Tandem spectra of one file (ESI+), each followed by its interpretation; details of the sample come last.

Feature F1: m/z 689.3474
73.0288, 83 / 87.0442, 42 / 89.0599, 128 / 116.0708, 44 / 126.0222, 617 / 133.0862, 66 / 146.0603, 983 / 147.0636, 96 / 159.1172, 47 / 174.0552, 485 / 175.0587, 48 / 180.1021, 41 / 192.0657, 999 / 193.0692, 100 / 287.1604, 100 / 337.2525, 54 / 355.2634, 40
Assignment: By mass alone: 133.0862 C6H13O3+, 89.0599 C4H9O2+, 73.0288 C3H5O2+. It comes off at 3.7 min.

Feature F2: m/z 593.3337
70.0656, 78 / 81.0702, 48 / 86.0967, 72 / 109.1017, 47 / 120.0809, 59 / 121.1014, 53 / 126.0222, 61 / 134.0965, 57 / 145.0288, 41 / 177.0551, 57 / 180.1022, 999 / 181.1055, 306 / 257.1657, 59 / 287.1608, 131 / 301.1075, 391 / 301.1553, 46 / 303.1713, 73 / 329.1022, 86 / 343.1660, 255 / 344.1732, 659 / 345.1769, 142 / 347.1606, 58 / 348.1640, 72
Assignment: Tentatively Urobilinogen, CCC1=C(C)C(Cc2[nH]c(Cc3[nH]c(CC4NC(=O)C(C)=C4CC)c(C)c3CCC(=O)O)c(CCC(=O)O)c2C)NC1=O (C33H44N4O6, [M+H]+). Likely class: Tetrapyrroles and derivatives. It comes off at 3.8 min.
Ranked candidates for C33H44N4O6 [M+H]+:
55% Urobilinogen, CCC1=C(C)C(Cc2[nH]c(Cc3[nH]c(CC4NC(=O)C(C)=C4CC)c(C)c3CCC(=O)O)c(CCC(=O)O)c2C)NC1=O
6% CCC1=C(C)C(Cc2[nH]c(Cc3[nH]c(CC4NC(=O)C(CC)=C4C)c(C)c3CCC(=O)O)c(CCC(=O)O)c2C)NC1=O
39% something else
Annotated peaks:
70.0656 = C4H8N+
81.0702 = C6H9+
86.0967 = C5H12N+
109.1017 = C8H13+
120.0809 = C8H10N+
134.0965 = C9H12N+
145.0288 = C9H5O2+
177.0551 = C10H9O3+
180.1022 = C10H14NO2+
257.1657 = C16H21N2O+
287.1608 = C13H23N2O5+
301.1075 = C17H17O5+
301.1553 = C17H21N2O3+
303.1713 = C17H23N2O3+
329.1022 = C18H17O6+
343.1660 = C19H23N2O4+
344.1732 = C19H24N2O4+•
347.1606 = C18H23N2O5+

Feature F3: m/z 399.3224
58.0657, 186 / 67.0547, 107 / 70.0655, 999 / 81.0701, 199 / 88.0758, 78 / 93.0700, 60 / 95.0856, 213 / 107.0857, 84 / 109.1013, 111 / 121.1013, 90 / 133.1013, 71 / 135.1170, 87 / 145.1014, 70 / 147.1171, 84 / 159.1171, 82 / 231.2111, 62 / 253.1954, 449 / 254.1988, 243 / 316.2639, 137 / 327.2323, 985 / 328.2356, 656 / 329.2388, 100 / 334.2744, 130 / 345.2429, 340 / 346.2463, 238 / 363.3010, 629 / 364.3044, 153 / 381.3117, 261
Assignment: C22H43N2O4+; most likely C22H42N2O4 as [M+H]+. No structure assigned. It comes off at 3.8 min.
Annotated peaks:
58.0657 = C3H8N+
67.0547 = C5H7+
70.0655 = C4H8N+
81.0701 = C6H9+
88.0758 = C4H10NO+
93.0700 = C7H9+
95.0856 = C7H11+
107.0857 = C8H11+
109.1013 = C8H13+
133.1013 = C10H13+
135.1170 = C10H15+
145.1014 = C11H13+
147.1171 = C11H15+
159.1171 = C12H15+
253.1954 = C19H25+
316.2639 = C21H34NO+ (loss of CH9NO3)
334.2744 = C21H36NO2+ (loss of CH7NO2)
363.3010 = C22H39N2O2+ (loss of 2 H2O)
381.3117 = C22H41N2O3+ (loss of H2O)

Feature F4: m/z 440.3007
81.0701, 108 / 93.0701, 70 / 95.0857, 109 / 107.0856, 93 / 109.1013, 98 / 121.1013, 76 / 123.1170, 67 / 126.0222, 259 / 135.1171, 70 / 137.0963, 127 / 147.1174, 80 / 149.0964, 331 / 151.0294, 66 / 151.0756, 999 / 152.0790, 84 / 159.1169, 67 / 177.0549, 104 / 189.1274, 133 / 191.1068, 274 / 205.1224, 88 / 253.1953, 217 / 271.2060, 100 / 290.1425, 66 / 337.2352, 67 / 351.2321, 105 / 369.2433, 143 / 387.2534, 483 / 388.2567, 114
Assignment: Ion formula probably C24H42NO6+. It comes off at 3.8 min.
Annotated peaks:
81.0701 = C6H9+
93.0701 = C7H9+
95.0857 = C7H11+
107.0856 = C8H11+
109.1013 = C8H13+
123.1170 = C9H15+
135.1171 = C10H15+
137.0963 = C9H13O+
147.1174 = C11H15+
149.0964 = C10H13O+
151.0756 = C9H11O2+
159.1169 = C12H15+
177.0549 = C10H9O3+
189.1274 = C13H17O+
191.1068 = C12H15O2+
205.1224 = C13H17O2+
351.2321 = C24H31O2+ (loss of H11NO4)
369.2433 = C24H33O3+ (loss of H9NO3)
387.2534 = C24H35O4+ (loss of 2 H2O + NH3)

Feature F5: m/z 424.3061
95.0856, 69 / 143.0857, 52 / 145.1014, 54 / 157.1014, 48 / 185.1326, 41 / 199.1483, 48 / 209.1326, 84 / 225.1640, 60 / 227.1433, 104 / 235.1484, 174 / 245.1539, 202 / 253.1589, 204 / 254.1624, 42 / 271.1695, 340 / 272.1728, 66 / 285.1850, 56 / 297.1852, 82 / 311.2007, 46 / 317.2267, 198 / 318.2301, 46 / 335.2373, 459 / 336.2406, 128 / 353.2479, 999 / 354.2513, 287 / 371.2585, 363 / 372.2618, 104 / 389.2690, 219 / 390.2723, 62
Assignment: Tentatively 7-Ketodeoxycholic acid, CC(CCC(=O)O)C1CCC2C3C(=O)CC4CC(O)CCC4(C)C3CC(O)C12C (C24H38O5, [M+NH4]+). Likely class: Steroids and steroid derivatives. It comes off at 3.9 min.
Ranked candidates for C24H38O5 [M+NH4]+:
67% 7-Ketodeoxycholic acid, CC(CCC(=O)O)C1CCC2C3C(=O)CC4CC(O)CCC4(C)C3CC(O)C12C
33% something else
Annotated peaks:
95.0856 = C7H11+
143.0857 = C11H11+
145.1014 = C11H13+
157.1014 = C12H13+
185.1326 = C14H17+
199.1483 = C15H19+
209.1326 = C16H17+
225.1640 = C17H21+
227.1433 = C16H19O+
311.2007 = C21H27O2+
335.2373 = C24H31O+ (loss of H11NO4)
353.2479 = C24H33O2+ (loss of H9NO3)
371.2585 = C24H35O3+ (loss of 2 H2O + NH3)
389.2690 = C24H37O4+ (loss of H2O + NH3)

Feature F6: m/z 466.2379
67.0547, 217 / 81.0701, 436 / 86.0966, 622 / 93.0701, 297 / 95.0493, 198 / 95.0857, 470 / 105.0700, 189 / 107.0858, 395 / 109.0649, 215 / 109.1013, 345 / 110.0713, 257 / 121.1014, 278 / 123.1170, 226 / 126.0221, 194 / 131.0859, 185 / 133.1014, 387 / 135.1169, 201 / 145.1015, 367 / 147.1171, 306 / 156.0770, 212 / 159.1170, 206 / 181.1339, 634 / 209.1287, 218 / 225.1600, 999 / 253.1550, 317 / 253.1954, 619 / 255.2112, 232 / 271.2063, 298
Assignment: Formula candidates: C23H36N3O5S+, score 0.63. Top candidate: [M+H]+ of C23H35N3O5S. If C23H36N3O5S+: fragment formulas: 271.2063 C19H27O+, 255.2112 C19H27+, 253.1954 C19H25+, 253.1550 C13H21N2O3+, 225.1600 C12H21N2O2+, 209.1287 C11H17N2O2+, 181.1339 C10H17N2O+, 159.1170 C12H15+, 156.0770 C6H10N3O2+, 147.1171 C11H15+, 145.1015 C11H13+, 135.1169 C10H15+, 133.1014 C10H13+, 131.0859 C10H11+, 126.0221 C2H8NO3S+, 123.1170 C9H15+, 110.0713 C5H8N3+, 109.1013 C8H13+, 109.0649 C7H9O+, 107.0858 C8H11+, 105.0700 C8H9+, 95.0857 C7H11+, 95.0493 C6H7O+, 93.0701 C7H9+, 86.0966 C5H12N+, 81.0701 C6H9+, 67.0547 C5H7+. It comes off at 3.7 min.

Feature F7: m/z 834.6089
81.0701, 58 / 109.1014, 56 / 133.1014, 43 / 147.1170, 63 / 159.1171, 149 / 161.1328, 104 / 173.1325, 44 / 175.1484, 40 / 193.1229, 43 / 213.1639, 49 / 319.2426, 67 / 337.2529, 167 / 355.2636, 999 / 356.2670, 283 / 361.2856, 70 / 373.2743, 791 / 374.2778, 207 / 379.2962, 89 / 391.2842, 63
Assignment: [2M+NH4]+ of C24H40O5; a weak lead is Muricholic acid, CC(CCC(=O)O)C1CCC2C3C(O)C(O)C4CC(O)CCC4(C)C3CCC12C or something close to it. Likely class: Steroids and steroid derivatives. This ion alone may not settle the call. It comes off at 3.8 min.
Annotated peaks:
81.0701 = C6H9+
109.1014 = C8H13+
133.1014 = C10H13+
147.1170 = C11H15+
159.1171 = C12H15+
161.1328 = C12H17+
173.1325 = C13H17+
175.1484 = C13H19+
193.1229 = C12H17O2+
213.1639 = C16H21+
319.2426 = C24H31+
337.2529 = C24H33O+
355.2636 = C24H35O2+
373.2743 = C24H37O3+
391.2842 = C24H39O4+

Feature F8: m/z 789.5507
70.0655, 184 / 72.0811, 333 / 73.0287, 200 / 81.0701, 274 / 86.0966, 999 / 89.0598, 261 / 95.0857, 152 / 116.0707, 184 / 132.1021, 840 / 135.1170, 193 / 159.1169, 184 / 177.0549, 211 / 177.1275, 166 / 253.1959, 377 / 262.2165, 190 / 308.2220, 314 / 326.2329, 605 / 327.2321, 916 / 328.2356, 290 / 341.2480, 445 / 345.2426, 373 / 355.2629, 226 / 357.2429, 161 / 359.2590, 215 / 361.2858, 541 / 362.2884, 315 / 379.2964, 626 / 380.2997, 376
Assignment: By mass alone: 159.1169 C12H15+, 135.1170 C10H15+, 132.1021 C6H14NO2+, 116.0707 C5H10NO2+, 95.0857 C7H11+, 89.0598 C4H9O2+, 86.0966 C5H12N+, 81.0701 C6H9+, 73.0287 C3H5O2+, 72.0811 C4H10N+, 70.0655 C4H8N+. It comes off at 3.8 min.

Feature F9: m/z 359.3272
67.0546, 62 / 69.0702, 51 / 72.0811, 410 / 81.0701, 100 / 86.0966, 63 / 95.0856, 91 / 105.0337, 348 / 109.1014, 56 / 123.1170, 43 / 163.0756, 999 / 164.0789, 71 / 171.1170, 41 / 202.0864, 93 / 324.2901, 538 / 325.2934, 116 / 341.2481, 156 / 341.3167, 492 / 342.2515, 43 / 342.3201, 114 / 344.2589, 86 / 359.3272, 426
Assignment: C20H43N2O3+; most likely C20H42N2O3 as [M+H]+. No structure assigned. It comes off at 3.8 min.
Ranked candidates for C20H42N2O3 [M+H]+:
6% NCCCCNC(=O)CCCCCCCCC(O)CCCCCCO (in silico)
5% NCCCCNC(=O)CCCCCCCC(O)CCCCCCCO (in silico)
89% something else
Annotated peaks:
67.0546 = C5H7+
69.0702 = C5H9+
72.0811 = C4H10N+
81.0701 = C6H9+
86.0966 = C5H12N+
95.0856 = C7H11+
105.0337 = C7H5O+
109.1014 = C8H13+
123.1170 = C9H15+
171.1170 = C13H15+
324.2901 = C20H38NO2+ (loss of H2O + NH3)
341.3167 = C20H41N2O2+ (loss of H2O)
359.3272 = C20H43N2O3+ (precursor)

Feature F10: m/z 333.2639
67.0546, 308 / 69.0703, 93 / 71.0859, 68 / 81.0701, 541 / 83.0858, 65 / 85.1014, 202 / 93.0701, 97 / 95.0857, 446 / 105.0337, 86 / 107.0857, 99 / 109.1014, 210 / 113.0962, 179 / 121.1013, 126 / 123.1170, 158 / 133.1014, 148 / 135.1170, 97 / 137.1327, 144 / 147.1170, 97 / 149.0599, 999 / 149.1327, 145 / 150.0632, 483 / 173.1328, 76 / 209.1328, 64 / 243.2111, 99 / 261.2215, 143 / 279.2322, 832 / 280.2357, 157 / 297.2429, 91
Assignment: C18H37O5+; most likely C18H36O5 as [M+H]+. No structure assigned. Likely class: Fatty Acyls. It comes off at 3.9 min.
Ranked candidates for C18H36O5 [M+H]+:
5% CCCCCC(O)C(O)CC(O)CCCCCCCCC(=O)O (in silico)
4% 9,10,13-trihydroxystearic acid, CCCCCC(O)CCC(O)C(O)CCCCCCCC(=O)O
3% 9,12,13-trihydroxyoctadecanoic acid, CCCCCC(O)C(O)CCC(O)CCCCCCCC(=O)O (in silico)
88% something else
Annotated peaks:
67.0546 = C5H7+
69.0703 = C5H9+
71.0859 = C5H11+
81.0701 = C6H9+
83.0858 = C6H11+
85.1014 = C6H13+
93.0701 = C7H9+
95.0857 = C7H11+
105.0337 = C7H5O+
107.0857 = C8H11+
109.1014 = C8H13+
113.0962 = C7H13O+
123.1170 = C9H15+
133.1014 = C10H13+
135.1170 = C10H15+
137.1327 = C10H17+
147.1170 = C11H15+
149.1327 = C11H17+
173.1328 = C13H17+
243.2111 = C18H27+ (loss of H10O5)
261.2215 = C18H29O+ (loss of H8O4)
279.2322 = C18H31O2+ (loss of 3 H2O)
297.2429 = C18H33O3+ (loss of 2 H2O)

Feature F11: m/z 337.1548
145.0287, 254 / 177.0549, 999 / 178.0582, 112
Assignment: Likely COc1cc(C=CC(=O)NCCc2c[nH]c3ccccc23)ccc1O (C20H20N2O3, [M+H]+). It comes off at 3.8 min.
Ranked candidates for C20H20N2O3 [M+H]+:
76% COc1cc(C=CC(=O)NCCc2c[nH]c3ccccc23)ccc1O
24% something else
Annotated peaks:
145.0287 = C9H5O2+
177.0549 = C10H9O3+ feruloyl acylium

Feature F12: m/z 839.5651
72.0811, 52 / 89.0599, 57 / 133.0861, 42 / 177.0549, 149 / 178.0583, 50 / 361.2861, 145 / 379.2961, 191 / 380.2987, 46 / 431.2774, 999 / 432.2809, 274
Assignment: Ion formula probably C48H80NaO10+. This ion alone may not settle the call. It comes off at 3.8 min.
Annotated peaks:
177.0549 = C10H9O3+
431.2774 = C24H40NaO5+

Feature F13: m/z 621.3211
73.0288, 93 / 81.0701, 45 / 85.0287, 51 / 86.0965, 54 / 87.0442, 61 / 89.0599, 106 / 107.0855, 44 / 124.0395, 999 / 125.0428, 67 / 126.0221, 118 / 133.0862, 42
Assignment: By mass alone: 124.0395 C6H6NO2+, 89.0599 C4H9O2+, 87.0442 C4H7O2+, 86.0965 C5H12N+, 85.0287 C4H5O2+, 73.0288 C3H5O2+. Formula candidates: C32H49N2O8S+, score 0.44. It comes off at 3.8 min.

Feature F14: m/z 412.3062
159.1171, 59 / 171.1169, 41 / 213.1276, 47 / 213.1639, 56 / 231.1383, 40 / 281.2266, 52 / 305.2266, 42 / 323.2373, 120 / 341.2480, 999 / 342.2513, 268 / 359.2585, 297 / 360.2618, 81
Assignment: Tentatively Norcholic acid, CC(CC(=O)O)C1CCC2C3C(O)CC4CC(O)CCC4(C)C3CC(O)C12C (C23H38O5, [M+NH4]+). Likely class: Steroids and steroid derivatives. It comes off at 3.8 min.
Ranked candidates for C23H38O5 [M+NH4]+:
53% Norcholic acid, CC(CC(=O)O)C1CCC2C3C(O)CC4CC(O)CCC4(C)C3CC(O)C12C
8% CC(CCC(=O)O)C1CCC2C1C(O)CC1C2C(O)CC2CC(O)CCC21C
5% CC(CCC(=O)O)C1CCC2C3C(O)CC4CC(O)CCC4C3CC(O)C12C
4% Noravicholic acid, CC(CC(=O)O)C1C(O)CC2C3C(O)CC4CC(O)CCC4(C)C3CCC21C
4% CC(CCC(=O)O)C1C(O)CC2C1CCC1C2C(O)CC2CC(O)CCC21C
26% something else
Annotated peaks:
159.1171 = C12H15+
171.1169 = C13H15+
213.1276 = C15H17O+
213.1639 = C16H21+
281.2266 = C21H29+
323.2373 = C23H31O+ (loss of H11NO4)
341.2480 = C23H33O2+ (loss of H9NO3)
359.2585 = C23H35O3+ (loss of 2 H2O + NH3)

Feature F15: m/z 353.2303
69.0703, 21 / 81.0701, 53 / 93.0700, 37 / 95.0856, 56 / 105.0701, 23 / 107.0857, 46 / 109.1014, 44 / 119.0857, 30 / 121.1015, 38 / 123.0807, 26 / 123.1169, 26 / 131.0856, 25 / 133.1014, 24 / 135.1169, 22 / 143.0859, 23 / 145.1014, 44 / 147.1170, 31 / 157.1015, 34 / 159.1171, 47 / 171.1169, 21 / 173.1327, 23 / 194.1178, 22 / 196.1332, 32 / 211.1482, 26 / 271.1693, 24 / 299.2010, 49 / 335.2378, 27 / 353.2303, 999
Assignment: C18H34NaO5+; most likely C18H34O5 as [M+Na]+. No structure assigned. A better scan would help confirm this. It comes off at 3.7 min.
Annotated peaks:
69.0703 = C5H9+
81.0701 = C6H9+
93.0700 = C7H9+
95.0856 = C7H11+
105.0701 = C8H9+
107.0857 = C8H11+
109.1014 = C8H13+
119.0857 = C9H11+
123.0807 = C8H11O+
123.1169 = C9H15+
131.0856 = C10H11+
133.1014 = C10H13+
135.1169 = C10H15+
143.0859 = C11H11+
145.1014 = C11H13+
147.1170 = C11H15+
157.1015 = C12H13+
159.1171 = C12H15+
171.1169 = C13H15+
173.1327 = C13H17+
211.1482 = C16H19+
353.2303 = C18H34NaO5+ (precursor)

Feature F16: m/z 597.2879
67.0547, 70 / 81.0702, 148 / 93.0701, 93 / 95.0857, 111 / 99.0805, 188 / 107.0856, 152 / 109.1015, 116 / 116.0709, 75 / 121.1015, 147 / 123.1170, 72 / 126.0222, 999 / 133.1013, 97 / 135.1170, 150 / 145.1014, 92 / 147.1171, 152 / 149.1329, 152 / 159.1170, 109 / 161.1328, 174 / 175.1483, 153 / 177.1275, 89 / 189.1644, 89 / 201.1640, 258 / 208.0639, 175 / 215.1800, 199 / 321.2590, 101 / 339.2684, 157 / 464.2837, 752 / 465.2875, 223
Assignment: [M+NH4]+ of C26H45NO9S2; probably Taurochenodeoxycholic acid 3-sulfate, CC(CCC(=O)NCCS(=O)(=O)O)C1CCC2C3C(O)CC4CC(OS(=O)(=O)O)CCC4(C)C3CCC12C or a near isomer. Likely class: Steroids and steroid derivatives. It comes off at 3.7 min.
Ranked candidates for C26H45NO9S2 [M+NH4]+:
37% Taurochenodeoxycholic acid 3-sulfate, CC(CCC(=O)NCCS(=O)(=O)O)C1CCC2C3C(O)CC4CC(OS(=O)(=O)O)CCC4(C)C3CCC12C
12% Taurochenodeoxycholic acid 7-sulfate, CC(CCC(=O)NCCS(=O)(=O)O)C1CCC2C3C(OS(=O)(=O)O)CC4CC(O)CCC4(C)C3CCC12C
9% taurodeoxycholic acid 3-sulfate, CC(CCC(=O)NCCS(=O)(=O)O)C1CCC2C3CCC4CC(OS(=O)(=O)O)CCC4(C)C3CC(O)C12C
42% something else
Annotated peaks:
67.0547 = C5H7+
81.0702 = C6H9+
93.0701 = C7H9+
95.0857 = C7H11+
99.0805 = C6H11O+
107.0856 = C8H11+
109.1015 = C8H13+
116.0709 = C5H10NO2+
123.1170 = C9H15+
126.0222 = C2H8NO3S+
133.1013 = C10H13+
135.1170 = C10H15+
145.1014 = C11H13+
147.1171 = C11H15+
149.1329 = C11H17+
159.1170 = C12H15+
161.1328 = C12H17+
175.1483 = C13H19+
177.1275 = C12H17O+
189.1644 = C14H21+
201.1640 = C15H21+
208.0639 = C7H14NO4S+
215.1800 = C16H23+
321.2590 = C24H33+
339.2684 = C24H35O+

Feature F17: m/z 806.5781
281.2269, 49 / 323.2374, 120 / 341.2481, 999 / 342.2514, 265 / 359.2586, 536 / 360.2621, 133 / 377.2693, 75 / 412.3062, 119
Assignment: [2M+NH4]+ of C23H38O5; probably Norcholic acid, CC(CC(=O)O)C1CCC2C3C(O)CC4CC(O)CCC4(C)C3CC(O)C12C or a near isomer. Likely class: Steroids and steroid derivatives. This ion alone may not settle the call. It comes off at 3.8 min.
Annotated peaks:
281.2269 = C21H29+
323.2374 = C23H31O+
341.2481 = C23H33O2+
359.2586 = C23H35O3+
377.2693 = C23H37O4+
412.3062 = C23H42NO5+

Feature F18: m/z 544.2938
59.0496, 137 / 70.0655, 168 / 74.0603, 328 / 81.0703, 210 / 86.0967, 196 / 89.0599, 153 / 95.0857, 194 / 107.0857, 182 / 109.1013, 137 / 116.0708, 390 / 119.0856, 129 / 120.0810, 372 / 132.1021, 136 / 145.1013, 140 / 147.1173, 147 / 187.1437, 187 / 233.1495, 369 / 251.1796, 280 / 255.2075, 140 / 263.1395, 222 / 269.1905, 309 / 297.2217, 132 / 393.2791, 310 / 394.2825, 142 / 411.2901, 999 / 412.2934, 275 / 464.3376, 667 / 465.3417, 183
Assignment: Neutral losses: SO3 to 464.3376. By mass alone: 147.1173 C11H15+, 145.1013 C11H13+, 132.1021 C6H14NO2+, 120.0810 C8H10N+, 119.0856 C9H11+, 116.0708 C5H10NO2+, 109.1013 C8H13+, 107.0857 C8H11+, 95.0857 C7H11+, 89.0599 C4H9O2+, 86.0967 C5H12N+, 81.0703 C6H9+, 74.0603 C3H8NO+, 70.0655 C4H8N+, 59.0496 C3H7O+. It comes off at 3.8 min.

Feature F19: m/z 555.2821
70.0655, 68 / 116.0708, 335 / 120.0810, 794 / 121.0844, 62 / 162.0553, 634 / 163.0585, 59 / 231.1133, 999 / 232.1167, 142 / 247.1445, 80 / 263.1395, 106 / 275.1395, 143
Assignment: Ion formula probably C29H39N4O7+. It comes off at 3.7 min.
Annotated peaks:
70.0655 = C4H8N+
116.0708 = C5H10NO2+
120.0810 = C8H10N+
162.0553 = C9H8NO2+
231.1133 = C13H15N2O2+
247.1445 = C14H19N2O2+
263.1395 = C14H19N2O3+
275.1395 = C15H19N2O3+

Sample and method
Source: Mus musculus
MS platform: Q Exactive
Study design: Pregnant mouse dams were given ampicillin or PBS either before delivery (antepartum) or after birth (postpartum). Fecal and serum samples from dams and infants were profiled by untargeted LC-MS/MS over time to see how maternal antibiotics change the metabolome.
Method: C18 positive mode DDA Q Exactive
Material: feces
Title: Maternal Infant Mouse Antibiotics
Accession: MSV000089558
